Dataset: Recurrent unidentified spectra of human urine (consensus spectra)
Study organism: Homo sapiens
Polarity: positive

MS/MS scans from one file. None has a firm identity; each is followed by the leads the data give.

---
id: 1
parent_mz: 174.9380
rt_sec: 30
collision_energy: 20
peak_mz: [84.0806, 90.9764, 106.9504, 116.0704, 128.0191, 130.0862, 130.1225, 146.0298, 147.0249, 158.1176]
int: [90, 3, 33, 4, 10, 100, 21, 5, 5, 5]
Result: Unassigned.

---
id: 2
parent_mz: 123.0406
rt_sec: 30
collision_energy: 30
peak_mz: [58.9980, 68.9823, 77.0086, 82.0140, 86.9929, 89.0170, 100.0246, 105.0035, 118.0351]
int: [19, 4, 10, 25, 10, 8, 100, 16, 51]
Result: Reads as magnesium adduct ion (MgC4H7N2O+). (p = 0.89)

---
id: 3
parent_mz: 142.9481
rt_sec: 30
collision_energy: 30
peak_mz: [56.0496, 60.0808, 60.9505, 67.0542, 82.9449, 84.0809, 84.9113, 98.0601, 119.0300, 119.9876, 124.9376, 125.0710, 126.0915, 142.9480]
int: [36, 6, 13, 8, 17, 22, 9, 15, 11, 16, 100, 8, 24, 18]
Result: Losses from the precursor: H2O to 124.9376.

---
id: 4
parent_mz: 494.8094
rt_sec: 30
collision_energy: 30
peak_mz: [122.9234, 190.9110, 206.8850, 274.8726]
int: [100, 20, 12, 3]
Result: Likely inorganic or metal-containing ion. (p = 0.80)

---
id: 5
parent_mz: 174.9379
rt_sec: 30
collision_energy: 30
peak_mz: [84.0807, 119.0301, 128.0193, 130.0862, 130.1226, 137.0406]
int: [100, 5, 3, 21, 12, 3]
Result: No confident match or formula.

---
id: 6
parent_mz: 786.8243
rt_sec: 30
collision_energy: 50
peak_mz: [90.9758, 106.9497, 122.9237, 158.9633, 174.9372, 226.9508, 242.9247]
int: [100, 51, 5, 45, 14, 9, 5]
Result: Reads as salt cluster ion (C11H7O18F6Na9K+). A better scan would help confirm this. (p = 0.87)

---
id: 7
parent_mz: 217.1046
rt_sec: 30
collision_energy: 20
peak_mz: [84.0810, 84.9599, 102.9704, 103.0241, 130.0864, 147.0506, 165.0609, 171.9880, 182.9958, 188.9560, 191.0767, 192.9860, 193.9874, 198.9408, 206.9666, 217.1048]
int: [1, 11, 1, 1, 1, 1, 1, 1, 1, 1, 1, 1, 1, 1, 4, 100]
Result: Low-mass fragments fit 84.0810 C5H10N+.

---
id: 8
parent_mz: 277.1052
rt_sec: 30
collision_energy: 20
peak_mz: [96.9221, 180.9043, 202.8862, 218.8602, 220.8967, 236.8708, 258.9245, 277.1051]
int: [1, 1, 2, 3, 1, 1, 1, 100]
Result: Ion formula probably C10H22KO6+. This ion alone may not settle the call.

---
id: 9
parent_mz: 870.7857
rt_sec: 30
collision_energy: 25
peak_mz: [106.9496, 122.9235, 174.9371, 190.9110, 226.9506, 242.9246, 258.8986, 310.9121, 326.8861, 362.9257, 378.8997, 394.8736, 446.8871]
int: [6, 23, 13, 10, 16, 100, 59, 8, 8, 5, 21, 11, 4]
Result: Reads as salt cluster ion (C12O12F18Na5K2+). (p = 0.83)

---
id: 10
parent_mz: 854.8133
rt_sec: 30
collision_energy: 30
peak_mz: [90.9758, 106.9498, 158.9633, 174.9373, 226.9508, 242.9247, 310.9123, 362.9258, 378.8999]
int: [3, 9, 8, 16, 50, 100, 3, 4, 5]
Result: Reads as salt cluster ion (C12H12O24Na12K+). (p = 0.93)

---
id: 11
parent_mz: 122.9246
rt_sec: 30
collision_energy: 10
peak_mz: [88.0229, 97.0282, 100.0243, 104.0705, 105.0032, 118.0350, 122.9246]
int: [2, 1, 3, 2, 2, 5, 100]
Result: Unknown.

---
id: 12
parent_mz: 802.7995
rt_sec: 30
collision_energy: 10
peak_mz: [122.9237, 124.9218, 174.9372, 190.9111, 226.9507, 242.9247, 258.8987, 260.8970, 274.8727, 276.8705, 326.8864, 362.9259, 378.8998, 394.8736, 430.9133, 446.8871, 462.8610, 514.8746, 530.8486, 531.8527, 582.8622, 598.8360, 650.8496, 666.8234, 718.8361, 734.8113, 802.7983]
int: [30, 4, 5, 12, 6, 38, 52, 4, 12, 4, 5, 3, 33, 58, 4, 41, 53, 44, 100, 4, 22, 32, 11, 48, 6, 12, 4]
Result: Reads as salt cluster ion (C11H7O18F6Na8K2+). (p = 0.59)

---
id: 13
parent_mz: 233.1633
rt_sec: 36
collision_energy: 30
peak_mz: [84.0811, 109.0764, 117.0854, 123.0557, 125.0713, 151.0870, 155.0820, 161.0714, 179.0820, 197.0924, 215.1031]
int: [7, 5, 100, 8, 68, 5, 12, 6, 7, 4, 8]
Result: Possibly a dimer of the ion at 117.0854. Low-mass fragments fit 125.0713 C6H9N2O+, 123.0557 C6H7N2O+, 84.0811 C5H10N+.

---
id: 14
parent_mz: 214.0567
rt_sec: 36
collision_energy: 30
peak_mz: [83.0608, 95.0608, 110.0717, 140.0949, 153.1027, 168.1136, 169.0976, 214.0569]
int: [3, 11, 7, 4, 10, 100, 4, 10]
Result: Unknown.

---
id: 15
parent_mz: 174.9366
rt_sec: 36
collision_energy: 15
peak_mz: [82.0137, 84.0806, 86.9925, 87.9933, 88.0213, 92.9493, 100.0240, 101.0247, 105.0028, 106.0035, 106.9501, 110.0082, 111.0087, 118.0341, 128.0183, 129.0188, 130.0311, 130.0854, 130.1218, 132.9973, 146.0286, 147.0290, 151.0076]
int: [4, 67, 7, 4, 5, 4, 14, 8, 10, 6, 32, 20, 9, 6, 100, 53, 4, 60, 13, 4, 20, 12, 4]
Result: No confident match or formula.

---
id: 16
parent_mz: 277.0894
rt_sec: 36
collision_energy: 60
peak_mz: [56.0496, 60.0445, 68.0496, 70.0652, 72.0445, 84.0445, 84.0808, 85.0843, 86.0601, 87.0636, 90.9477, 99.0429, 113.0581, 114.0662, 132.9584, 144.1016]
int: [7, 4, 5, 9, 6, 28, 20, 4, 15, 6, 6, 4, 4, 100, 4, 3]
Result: Low-mass fragments fit 114.0662 C4H8N3O+, 86.0601 C4H8NO+, 84.0808 C5H10N+, 84.0445 C4H6NO+, 72.0445 C3H6NO+, 70.0652 C4H8N+, 68.0496 C4H6N+, 56.0496 C3H6N+.

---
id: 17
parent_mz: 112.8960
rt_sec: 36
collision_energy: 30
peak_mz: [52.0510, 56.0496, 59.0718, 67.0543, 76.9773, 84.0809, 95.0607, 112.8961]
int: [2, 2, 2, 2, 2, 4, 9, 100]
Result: Not annotated.

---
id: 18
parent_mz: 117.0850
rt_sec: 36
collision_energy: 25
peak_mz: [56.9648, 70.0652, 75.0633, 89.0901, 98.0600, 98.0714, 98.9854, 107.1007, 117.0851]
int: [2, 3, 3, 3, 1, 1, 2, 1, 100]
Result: Losses from the precursor: CO to 89.0901.

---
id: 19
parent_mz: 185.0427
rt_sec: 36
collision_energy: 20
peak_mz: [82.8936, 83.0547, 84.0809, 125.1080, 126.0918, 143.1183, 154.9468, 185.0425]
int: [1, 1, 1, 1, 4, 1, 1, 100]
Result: Not annotated.
